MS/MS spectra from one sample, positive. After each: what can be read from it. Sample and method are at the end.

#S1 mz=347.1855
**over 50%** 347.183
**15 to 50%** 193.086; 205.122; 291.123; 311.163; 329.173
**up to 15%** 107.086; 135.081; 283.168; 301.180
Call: Precursor loses CH2O2 to 301.180, C4H8 to 291.123. Fragments with one fitting formula: 135.081 C9H11O+, 107.086 C8H11+. No formula scored well. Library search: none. Elutes at 8.0 min.

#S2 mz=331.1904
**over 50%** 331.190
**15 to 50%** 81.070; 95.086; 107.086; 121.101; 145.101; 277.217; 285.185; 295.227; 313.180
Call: The ion is C20H27O4+. (p = 1.00). Elutes at 8.1 min.
Peaks:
  m/z 331.190 C20H27O4+ (precursor)
  m/z 313.180 C20H25O3+ (loss of H2O)
  m/z 285.185 C19H25O2+ (loss of CH2O2)
  m/z 145.101 C11H13+
  m/z 121.101 C9H13+
  m/z 107.086 C8H11+
  m/z 95.086 C7H11+
  m/z 81.070 C6H9+

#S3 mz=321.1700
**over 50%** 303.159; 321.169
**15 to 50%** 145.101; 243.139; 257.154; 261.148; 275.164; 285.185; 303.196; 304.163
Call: C18H25O5+; most likely C18H24O5 as [M+H]+. No structure assigned. (p = 0.89). Elutes at 8.1 min.
Peaks:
  m/z 321.169 C18H25O5+ (precursor)
  m/z 303.159 C18H23O4+ (loss of H2O)
  m/z 275.164 C17H23O3+ (loss of CH2O2)
  m/z 261.148 C16H21O3+ (loss of C2H4O2)
  m/z 257.154 C17H21O2+ (loss of CH2O2 + H2O)
  m/z 243.139 C16H19O2+ (loss of C2H6O3)
  m/z 145.101 C11H13+

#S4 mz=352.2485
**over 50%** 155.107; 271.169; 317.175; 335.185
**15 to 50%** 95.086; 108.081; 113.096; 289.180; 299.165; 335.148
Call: C20H34NO4+; most likely C20H30O4 as [M+NH4]+. No structure assigned. (p = 0.95). Elutes at 8.2 min.
Peaks:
  m/z 289.180 C18H25O3+ (loss of C2H9NO)
  m/z 271.169 C18H23O2+ (loss of C2H11NO2)
  m/z 155.107 C9H15O2+
  m/z 113.096 C7H13O+
  m/z 95.086 C7H11+

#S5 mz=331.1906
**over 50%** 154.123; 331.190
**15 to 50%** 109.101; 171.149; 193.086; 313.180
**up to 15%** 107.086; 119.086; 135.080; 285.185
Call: The ion is C20H27O4+. (p = 0.97). Elutes at 8.3 min.
Peaks:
  m/z 331.190 C20H27O4+ (precursor)
  m/z 313.180 C20H25O3+ (loss of H2O)
  m/z 285.185 C19H25O2+ (loss of CH2O2)
  m/z 193.086 C11H13O3+
  m/z 135.080 C9H11O+
  m/z 119.086 C9H11+
  m/z 109.101 C8H13+
  m/z 107.086 C8H11+

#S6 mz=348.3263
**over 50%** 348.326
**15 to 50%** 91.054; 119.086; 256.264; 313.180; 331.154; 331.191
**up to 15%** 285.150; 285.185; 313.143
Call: The ion is C23H42NO+. Elutes at 8.3 min.

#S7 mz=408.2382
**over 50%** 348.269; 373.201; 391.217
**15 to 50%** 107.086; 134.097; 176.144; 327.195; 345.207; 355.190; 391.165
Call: The ion is C22H34NO6+. (p = 0.99). Elutes at 8.3 min.
Peaks:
  m/z 373.201 C22H29O5+ (loss of H2O + NH3)
  m/z 355.190 C22H27O4+ (loss of 2 H2O + NH3)
  m/z 345.207 C21H29O4+ (loss of CH5NO2)
  m/z 327.195 C21H27O3+ (loss of CH7NO3)
  m/z 176.144 C12H18N+
  m/z 107.086 C8H11+

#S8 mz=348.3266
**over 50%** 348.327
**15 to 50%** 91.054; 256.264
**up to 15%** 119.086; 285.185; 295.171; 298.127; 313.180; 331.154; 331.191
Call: The ion is C23H42NO+. This scan alone may not settle the call. (p = 0.96). Elutes at 8.4 min.
Peaks:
  m/z 348.327 C23H42NO+ (precursor)
  m/z 256.264 C16H34NO+ (loss of C7H8)
  m/z 119.086 C9H11+
  m/z 91.054 C7H7+

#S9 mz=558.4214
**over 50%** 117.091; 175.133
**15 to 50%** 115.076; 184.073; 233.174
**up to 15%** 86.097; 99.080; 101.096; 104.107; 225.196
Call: Fragments with one fitting formula: 117.091 C6H13O2+, 115.076 C6H11O2+, 104.107 C5H14NO+, 101.096 C6H13O+, 99.080 C6H11O+, 86.097 C5H12N+. No formula scored well. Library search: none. Elutes at 8.4 min.

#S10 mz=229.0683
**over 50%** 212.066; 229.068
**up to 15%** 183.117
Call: C14H13OS+; most likely C14H12OS as [M+H]+. No structure assigned. (p = 0.75). Elutes at 8.4 min.
Chance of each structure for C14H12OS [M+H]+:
  2,8-dimethyldibenzothiophene 5-oxide, Cc1ccc2c(c1)-c1cc(C)ccc1S2=O: 0.16
  2-methyl-9H-thioxanthene 10-oxide, Cc1ccc2c(c1)Cc1ccccc1S2=O: 0.05
  2-methylsulfinyl-9H-fluorene, CS(=O)c1ccc2c(c1)Cc1ccccc1-2: 0.03
  3,7-dimethyldibenzothiophene 5-oxide, Cc1ccc2c(c1)S(=O)c1cc(C)ccc1-2: 0.03
  none of these: 0.73
Peaks:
  m/z 229.068 C14H13OS+ (precursor)
  m/z 212.066 C14H12S+•

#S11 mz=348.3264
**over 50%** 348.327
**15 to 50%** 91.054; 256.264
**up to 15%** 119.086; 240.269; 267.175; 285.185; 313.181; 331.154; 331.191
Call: The ion is C23H42NO+. This scan alone may not settle the call. (p = 0.96). Elutes at 8.5 min.
Peaks:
  m/z 348.327 C23H42NO+ (precursor)
  m/z 256.264 C16H34NO+ (loss of C7H8)
  m/z 240.269 C16H34N+
  m/z 119.086 C9H11+
  m/z 91.054 C7H7+

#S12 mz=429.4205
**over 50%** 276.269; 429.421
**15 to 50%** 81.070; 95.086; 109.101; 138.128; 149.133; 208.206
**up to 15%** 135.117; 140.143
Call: [M+H]+ of C29H52N2; a weak lead is CC(C)=CCNCCCCN(CC=C(C)C)CC1C(C)=CCC2C(C)(C)CCCC12C or something close to it. (p = 0.51). Elutes at 8.5 min.
Chance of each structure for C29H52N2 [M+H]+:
  CC(C)=CCNCCCCN(CC=C(C)C)CC1C(C)=CCC2C(C)(C)CCCC12C: 0.19
  CC(C)=CCCC(C)=CCCC(C)=CCNCCCCNCC=C(C)CCC=C(C)C (in silico): 0.10
  none of these: 0.71
Peaks:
  m/z 429.421 C29H53N2+ (precursor)
  m/z 276.269 C19H34N+
  m/z 208.206 C14H26N+
  m/z 149.133 C11H17+
  m/z 140.143 C9H18N+
  m/z 138.128 C9H16N+
  m/z 135.117 C10H15+
  m/z 109.101 C8H13+
  m/z 95.086 C7H11+
  m/z 81.070 C6H9+

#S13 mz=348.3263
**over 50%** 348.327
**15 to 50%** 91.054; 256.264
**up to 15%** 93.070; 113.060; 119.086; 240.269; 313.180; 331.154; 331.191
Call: C23H42NO+; most likely C23H42NO as [M]+. No structure assigned. (p = 0.85). Elutes at 8.6 min.
Chance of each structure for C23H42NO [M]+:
  CCCCCCCCCCCCC(O)C[N+](C)(C)Cc1ccccc1 (in silico): 0.11
  none of these: 0.89
Peaks:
  m/z 348.327 C23H42NO+ (precursor)
  m/z 256.264 C16H34NO+ (loss of C7H8)
  m/z 240.269 C16H34N+
  m/z 119.086 C9H11+
  m/z 93.070 C7H9+
  m/z 91.054 C7H7+

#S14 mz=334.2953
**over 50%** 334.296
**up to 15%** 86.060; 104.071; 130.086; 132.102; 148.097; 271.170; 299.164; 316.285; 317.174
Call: Best ion formula, uncertain: C18H40NO4+. (p = 0.80). Elutes at 8.7 min.
Peaks:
  m/z 334.296 C18H40NO4+ (precursor)
  m/z 316.285 C18H38NO3+ (loss of H2O)
  m/z 148.097 C6H14NO3+
  m/z 132.102 C6H14NO2+
  m/z 130.086 C6H12NO2+
  m/z 104.071 C4H10NO2+
  m/z 86.060 C4H8NO+

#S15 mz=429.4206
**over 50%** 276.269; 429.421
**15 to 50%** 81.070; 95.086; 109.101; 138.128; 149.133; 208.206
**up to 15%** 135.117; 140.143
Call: [M+H]+ of C29H52N2; a weak lead is CC(C)=CCNCCCCN(CC=C(C)C)CC1C(C)=CCC2C(C)(C)CCCC12C or something close to it. (p = 0.51). Elutes at 8.7 min.
Chance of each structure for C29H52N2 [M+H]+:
  CC(C)=CCNCCCCN(CC=C(C)C)CC1C(C)=CCC2C(C)(C)CCCC12C: 0.19
  CC(C)=CCCC(C)=CCCC(C)=CCNCCCCNCC=C(C)CCC=C(C)C (in silico): 0.10
  none of these: 0.71
Peaks:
  m/z 429.421 C29H53N2+ (precursor)
  m/z 276.269 C19H34N+
  m/z 208.206 C14H26N+
  m/z 149.133 C11H17+
  m/z 140.143 C9H18N+
  m/z 138.128 C9H16N+
  m/z 135.117 C10H15+
  m/z 109.101 C8H13+
  m/z 95.086 C7H11+
  m/z 81.070 C6H9+

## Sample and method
Source given for the study: Ocean Environmental Samples
Acquired on: Q Exactive
Sample metadata: method: Q Exactive LC-MS
Dataset: 220420 PlumesBlooms EnvMetabOrbi
